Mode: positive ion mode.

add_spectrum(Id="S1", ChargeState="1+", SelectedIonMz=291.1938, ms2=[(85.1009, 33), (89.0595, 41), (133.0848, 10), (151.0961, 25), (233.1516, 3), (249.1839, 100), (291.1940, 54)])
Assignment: Likely formula C18H26O3 ([M+H]+, ion C18H27O3+). Confidence 0.83. It comes off at 10.1 min.
Peak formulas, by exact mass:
m/z 85.1009 C6H13+
m/z 249.1839 C16H25O2+
m/z 291.1940 C18H27O3+ (precursor)

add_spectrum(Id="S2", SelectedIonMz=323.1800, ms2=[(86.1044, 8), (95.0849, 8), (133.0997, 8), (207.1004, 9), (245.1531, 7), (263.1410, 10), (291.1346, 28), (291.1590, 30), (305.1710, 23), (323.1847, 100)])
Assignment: Precursor loses H2O to 305.1710. Fragments with one fitting formula: 95.0849 C7H11+. It comes off at 10.1 min.

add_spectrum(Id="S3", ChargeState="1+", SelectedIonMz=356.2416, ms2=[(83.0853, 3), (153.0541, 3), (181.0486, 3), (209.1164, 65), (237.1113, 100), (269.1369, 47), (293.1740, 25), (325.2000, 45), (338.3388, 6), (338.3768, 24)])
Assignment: Ion formula probably C19H34NO5+. A better scan would help confirm this. Confidence 0.80. It comes off at 10.1 min.
Peak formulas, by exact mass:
m/z 209.1164 C12H17O3+
m/z 269.1369 C14H21O5+
m/z 293.1740 C17H25O4+
m/z 325.2000 C18H29O5+

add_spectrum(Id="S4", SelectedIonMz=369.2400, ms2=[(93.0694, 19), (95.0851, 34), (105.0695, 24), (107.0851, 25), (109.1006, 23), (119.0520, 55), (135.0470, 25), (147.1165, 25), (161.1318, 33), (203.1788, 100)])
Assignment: Fragments with one fitting formula: 161.1318 C12H17+, 147.1165 C11H15+, 109.1006 C8H13+, 107.0851 C8H11+, 105.0695 C8H9+, 95.0851 C7H11+, 93.0694 C7H9+. It comes off at 10.0 min.

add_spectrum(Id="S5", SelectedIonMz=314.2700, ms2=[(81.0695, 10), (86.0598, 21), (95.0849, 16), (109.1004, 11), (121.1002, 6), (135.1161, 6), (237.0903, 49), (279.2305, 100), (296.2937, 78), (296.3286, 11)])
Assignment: Fragments with one fitting formula: 109.1004 C8H13+, 95.0849 C7H11+, 86.0598 C4H8NO+, 81.0695 C6H9+. It comes off at 10.0 min.

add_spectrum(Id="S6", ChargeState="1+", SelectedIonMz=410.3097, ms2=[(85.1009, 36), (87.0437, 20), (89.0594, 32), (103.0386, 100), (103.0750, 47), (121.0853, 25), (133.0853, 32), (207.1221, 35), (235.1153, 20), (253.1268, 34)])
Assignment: Tentatively 2-[2-[2-[2-(2-decoxyethoxy)ethoxy]ethoxy]ethoxy]acetic acid, CCCCCCCCCCOCCOCCOCCOCCOCC(=O)O or a related isomer (C20H40O7, [M+NH4]+). Confidence 0.70. It comes off at 10.1 min.
Peak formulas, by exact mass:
m/z 85.1009 C6H13+
m/z 87.0437 C4H7O2+
m/z 89.0594 C4H9O2+
m/z 103.0386 C4H7O3+
m/z 103.0750 C5H11O2+
m/z 121.0853 C5H13O3+
m/z 133.0853 C6H13O3+
m/z 207.1221 C9H19O5+
m/z 253.1268 C10H21O7+
Structure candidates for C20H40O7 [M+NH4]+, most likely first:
2-[2-[2-[2-(2-decoxyethoxy)ethoxy]ethoxy]ethoxy]acetic acid, CCCCCCCCCCOCCOCCOCCOCCOCC(=O)O, p=0.70
something else, p=0.30

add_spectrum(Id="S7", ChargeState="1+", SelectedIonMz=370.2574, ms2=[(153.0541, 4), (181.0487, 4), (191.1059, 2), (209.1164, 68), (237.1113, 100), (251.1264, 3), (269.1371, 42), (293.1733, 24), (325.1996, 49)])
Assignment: Ion formula probably C20H36NO5+. Confidence 0.58. It comes off at 10.1 min.
Peak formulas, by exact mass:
m/z 209.1164 C12H17O3+
m/z 269.1371 C14H21O5+
m/z 293.1733 C17H25O4+
m/z 325.1996 C18H29O5+

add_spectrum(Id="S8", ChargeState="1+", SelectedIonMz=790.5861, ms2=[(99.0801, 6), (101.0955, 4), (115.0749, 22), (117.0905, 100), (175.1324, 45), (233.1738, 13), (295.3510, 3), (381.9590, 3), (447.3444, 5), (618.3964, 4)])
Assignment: Likely CC(O)COC(C)COC(C)COC(C)COC(C)COC(C)COC(C)COC(C)COC(C)COC(C)COC(C)COC(C)COC(C)CO (C39H80O14, [M+NH4]+). Confidence 0.75. It comes off at 10.1 min.
Peak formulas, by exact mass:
m/z 99.0801 C6H11O+
m/z 101.0955 C6H13O+
m/z 115.0749 C6H11O2+
m/z 117.0905 C6H13O2+
m/z 175.1324 C9H19O3+
m/z 233.1738 C12H25O4+
Structure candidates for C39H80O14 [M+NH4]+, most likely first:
CC(O)COC(C)COC(C)COC(C)COC(C)COC(C)COC(C)COC(C)COC(C)COC(C)COC(C)COC(C)COC(C)CO, p=0.75
something else, p=0.25

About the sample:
Source given for the study: environmental samples
Instrument: Q Exactive
Extract: solid phase extraction (PPL), methanol
Material: soil dissolved organic matter
Setting: Amazon rain-forest soil
Method: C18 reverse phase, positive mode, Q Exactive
Data set: Soil DOM
Tags: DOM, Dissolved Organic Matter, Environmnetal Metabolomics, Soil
